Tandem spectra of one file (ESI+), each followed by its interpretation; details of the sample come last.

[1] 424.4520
354.373:12[C23H48NO+ (C5H10 lost)] 355.375:3 424.452:100[C28H58NO+ precursor]
-> Ion C28H58NO+, likely [M+H]+ of C28H57NO; structure open. A better scan would help confirm this. RT 456 s.
Possible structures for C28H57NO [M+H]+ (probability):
- 0.27 N-pentyltricosanamide, CCCCCCCCCCCCCCCCCCCCCCC(=O)NCCCCC
- 0.05 CCCCCCCCCCCCCCCCCCCCCCC(=O)NCCC(C)C (in silico)
- 0.68 other

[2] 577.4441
213.184:1 253.173:1 323.212:1 351.250:4[C19H36NaO4+] 352.254:1 365.268:3 379.283:5 380.284:2 391.282:27[C22H40NaO4+] 392.287:7 393.292:3 407.313:2[C23H44NaO4+] 575.414:11 577.444:100[C33H62NaO6+ precursor]
-> Ion C33H62NaO6+, likely [M+Na]+ of C33H62O6; structure open. A better scan would help confirm this. RT 449 s.

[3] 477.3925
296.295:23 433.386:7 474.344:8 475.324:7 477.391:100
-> Tentative composition C28H54NaO4+. This ion alone may not settle the call. RT 448 s.

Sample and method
Mass spectrometer: maXis
Method: LC-MS/MS, maXis Q-ToF, positive mode
Run type: standard
Material: synthetic acyl ester mixture with fatty acid C11:0
Project: Synthetic mixtures of acyl esters
Accession: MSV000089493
